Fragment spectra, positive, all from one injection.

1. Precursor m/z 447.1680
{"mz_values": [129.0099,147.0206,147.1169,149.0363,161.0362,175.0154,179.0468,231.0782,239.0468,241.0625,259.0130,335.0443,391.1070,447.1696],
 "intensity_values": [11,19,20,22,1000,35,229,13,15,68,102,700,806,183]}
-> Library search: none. Candidate ion formulas, none certain: C20H33O7P2+ (100% of fragment height). Losses from the precursor: C4H8 to 391.1070. Observed at 916 s.

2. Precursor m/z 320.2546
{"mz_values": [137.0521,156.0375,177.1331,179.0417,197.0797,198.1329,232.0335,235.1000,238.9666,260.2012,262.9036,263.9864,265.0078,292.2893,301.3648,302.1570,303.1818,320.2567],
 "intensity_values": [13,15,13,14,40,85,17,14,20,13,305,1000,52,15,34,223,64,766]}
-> Ion formula C18H35NNaO2+; adduct and structure open. Another ion of the same compound would help confirm this. Some main peaks are unassigned, so the spectrum may be mixed. Observed at 928 s.

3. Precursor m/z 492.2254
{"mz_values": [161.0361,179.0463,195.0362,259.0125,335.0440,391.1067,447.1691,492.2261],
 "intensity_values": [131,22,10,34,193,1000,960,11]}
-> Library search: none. Candidate ion formulas, none certain: C22H40NO7P2+ (100% of fragment height). Losses from the precursor: C2H7N to 447.1691. Observed at 929 s.

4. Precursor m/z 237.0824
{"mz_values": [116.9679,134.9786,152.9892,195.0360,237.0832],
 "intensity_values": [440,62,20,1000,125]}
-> Probably not a sample metabolite as such: calcium adduct ion, CaC8H21O3S+. (p = 0.93). Observed at 935 s.

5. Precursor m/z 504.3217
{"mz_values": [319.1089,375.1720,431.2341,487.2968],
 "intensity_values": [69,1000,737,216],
 "assignment": ["C17H20O4P+","C21H28O4P+","C25H36O4P+","C29H44O4P+"]}
-> Tentative composition C29H47NO4P+. (p = 0.59). Observed at 939 s.
Structure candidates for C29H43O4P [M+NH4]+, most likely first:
- 47% CC(C)(C)c1cc2c(c(C(C)(C)C)c1)OP(=O)(O)Oc1c(cc(C(C)(C)C)cc1C(C)(C)C)C2
- 53% something else

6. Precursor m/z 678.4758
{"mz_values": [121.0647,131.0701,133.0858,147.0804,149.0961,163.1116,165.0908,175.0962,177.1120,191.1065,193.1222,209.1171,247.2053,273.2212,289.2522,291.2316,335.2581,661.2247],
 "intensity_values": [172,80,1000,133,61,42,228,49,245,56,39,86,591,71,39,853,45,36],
 "assignment": ["C8H9O+","C6H11O3+","C6H13O3+","C10H11O+","C10H13O+","C11H15O+","C10H13O2+","C8H15O4+","C8H17O4+","C12H15O2+","","C12H17O3+","C17H27O+","C19H29O+","","C19H31O2+","C21H35O3+",""]}
-> [M+NH4]+ of C35H64O11; a weak lead is CCCCCCCCCc1ccc(OCCOCCOCCOCCOCCOCCOCCOCCOCCOCCO)cc1 or something close to it. Class: Phenol ethers. (p = 0.53). Observed at 941 s.
Structure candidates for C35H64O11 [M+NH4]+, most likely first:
- 34% CCCCCCCCCc1ccc(OCCOCCOCCOCCOCCOCCOCCOCCOCCOCCO)cc1
- 6% CC(C)CC(C)CC(C)c1ccc(OCCOCCOCCOCCOCCOCCOCCOCCOCCOCCO)cc1
- 6% CCC(C)CCC(CC)c1ccc(OCCOCCOCCOCCOCCOCCOCCOCCOCCOCCO)cc1
- 4% CCCCCCC(C)(C)c1ccc(OCCOCCOCCOCCOCCOCCOCCOCCOCCOCCO)cc1
- 3% CC(C)CCCCCCc1ccc(OCCOCCOCCOCCOCCOCCOCCOCCOCCOCCO)cc1
- 47% something else

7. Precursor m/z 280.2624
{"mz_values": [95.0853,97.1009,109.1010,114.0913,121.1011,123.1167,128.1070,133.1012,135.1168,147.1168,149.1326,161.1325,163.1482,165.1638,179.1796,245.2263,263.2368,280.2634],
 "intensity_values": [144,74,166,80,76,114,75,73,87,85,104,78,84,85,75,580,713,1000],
 "assignment": ["C7H11+","C7H13+","C8H13+","C6H12NO+","C9H13+","C9H15+","C7H14NO+","C10H13+","C10H15+","C11H15+","C11H17+","","C12H19+","C12H21+","C13H23+","C18H29+","C18H31O+","C18H34NO+ (precursor)"]}
-> A weak lead: FA 18:2 amide, C18H33NO, [M+H]+. (p = 0.69). Observed at 943 s.

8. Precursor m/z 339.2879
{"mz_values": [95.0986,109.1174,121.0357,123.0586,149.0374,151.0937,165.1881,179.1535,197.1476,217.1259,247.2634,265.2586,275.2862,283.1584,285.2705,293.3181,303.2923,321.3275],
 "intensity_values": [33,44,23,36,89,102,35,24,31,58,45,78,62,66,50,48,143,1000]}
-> Ion formula C21H39O3+; adduct and structure open. This scan alone may not settle the call. Some main peaks are unassigned, so the spectrum may be mixed. Observed at 946 s.

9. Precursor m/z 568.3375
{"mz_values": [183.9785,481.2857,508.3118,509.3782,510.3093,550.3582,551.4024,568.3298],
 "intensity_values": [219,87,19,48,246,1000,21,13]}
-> Ion formula C30H51NO7P+; adduct and structure open. This scan alone may not settle the call. Some main peaks are unassigned, so the spectrum may be mixed. Observed at 950 s.

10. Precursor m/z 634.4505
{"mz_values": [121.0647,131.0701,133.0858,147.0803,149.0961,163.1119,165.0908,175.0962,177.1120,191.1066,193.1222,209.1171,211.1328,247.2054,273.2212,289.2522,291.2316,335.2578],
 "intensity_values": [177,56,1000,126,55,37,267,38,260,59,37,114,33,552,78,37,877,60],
 "assignment": ["C8H9O+","C6H11O3+","C6H13O3+","C10H11O+","C10H13O+","","C10H13O2+","","C8H17O4+","C12H15O2+","","C12H17O3+","","C17H27O+","C19H29O+","","C19H31O2+","C21H35O3+"]}
-> Tentatively Nonoxynol-9, CCCCCCCCCc1ccc(OCCOCCOCCOCCOCCOCCOCCOCCOCCO)cc1 (C33H60O10, [M+NH4]+). Class: Phenol ethers. (p = 0.52). Observed at 952 s.
Structure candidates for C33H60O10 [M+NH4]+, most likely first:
- 52% Nonoxynol-9, CCCCCCCCCc1ccc(OCCOCCOCCOCCOCCOCCOCCOCCOCCO)cc1
- 7% CCC(C)CCC(CC)c1ccc(OCCOCCOCCOCCOCCOCCOCCOCCOCCO)cc1
- 6% CCC(C)CC(C)(CC)c1ccc(OCCOCCOCCOCCOCCOCCOCCOCCOCCO)cc1
- 5% CCCCCCC(C)(C)c1ccc(OCCOCCOCCOCCOCCOCCOCCOCCOCCO)cc1
- 30% something else

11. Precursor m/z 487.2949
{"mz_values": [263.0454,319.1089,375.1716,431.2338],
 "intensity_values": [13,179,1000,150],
 "assignment": ["","C17H20O4P+","C21H28O4P+","C25H36O4P+"]}
-> Tentatively CC(C)(C)c1cc2c(c(C(C)(C)C)c1)OP(=O)(O)Oc1c(cc(C(C)(C)C)cc1C(C)(C)C)C2 (C29H43O4P, [M+H]+). Class: Organic phosphoric acids and derivatives. (p = 0.54). Observed at 954 s.
Structure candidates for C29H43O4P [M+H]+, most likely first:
- 54% CC(C)(C)c1cc2c(c(C(C)(C)C)c1)OP(=O)(O)Oc1c(cc(C(C)(C)C)cc1C(C)(C)C)C2
- 4% CC(C)(C)c1ccc2c(C(C)(C)C)c1Cc1c(C(C)(C)C)ccc(c1C(C)(C)C)OP(=O)(O)O2
- 4% COP1(=O)Oc2c(cc(C(C)(C)C)cc2C(C)(C)C)-c2cc(C(C)(C)C)cc(C(C)(C)C)c2O1
- 4% CC(C)(C)c1cc2c(c(C(C)(C)C)c1)Cc1c(cc(C(C)(C)C)cc1C(C)(C)C)OP(=O)(O)O2
- 34% something else

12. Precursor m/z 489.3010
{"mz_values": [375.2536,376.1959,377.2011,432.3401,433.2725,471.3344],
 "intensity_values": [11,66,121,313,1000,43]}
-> Tentative composition C29H44O4P+. What was isolated is the M+2 isotope of that ion. Observed at 957 s.

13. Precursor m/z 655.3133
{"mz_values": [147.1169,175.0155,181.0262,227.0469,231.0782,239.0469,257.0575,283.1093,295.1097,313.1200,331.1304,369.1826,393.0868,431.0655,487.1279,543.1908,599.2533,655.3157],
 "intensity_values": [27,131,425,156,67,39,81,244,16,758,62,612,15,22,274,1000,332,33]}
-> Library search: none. Candidate ion formulas, none certain: C40H44N2NaO5+ (98% of fragment height). Losses from the precursor: C4H8 to 599.2533. Observed at 958 s.

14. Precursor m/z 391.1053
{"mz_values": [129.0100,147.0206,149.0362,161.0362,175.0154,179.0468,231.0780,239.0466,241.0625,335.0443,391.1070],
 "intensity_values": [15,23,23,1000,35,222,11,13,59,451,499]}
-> Reads as metal adduct ion. (p = 0.65). Observed at 961 s.

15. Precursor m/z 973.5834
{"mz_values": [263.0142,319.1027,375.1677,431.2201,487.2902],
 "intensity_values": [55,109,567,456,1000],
 "assignment": ["","","C14H33O7P2+","",""]}
-> Tentative composition C58H87O8P2+. This scan alone may not settle the call. (p = 0.82). Observed at 964 s.
Structure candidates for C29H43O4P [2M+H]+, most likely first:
- 30% CC(C)(C)c1cc2c(c(C(C)(C)C)c1)OP(=O)(O)Oc1c(cc(C(C)(C)C)cc1C(C)(C)C)C2
- 70% something else

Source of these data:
Source: Homo sapiens
Acquired on: LTQ Orbitrap Velos
Method: lipidomics, positive mode
Treatment: icMERS-CoV infection
Material: Calu-3 2B4 cells
Time: 7 hours
Data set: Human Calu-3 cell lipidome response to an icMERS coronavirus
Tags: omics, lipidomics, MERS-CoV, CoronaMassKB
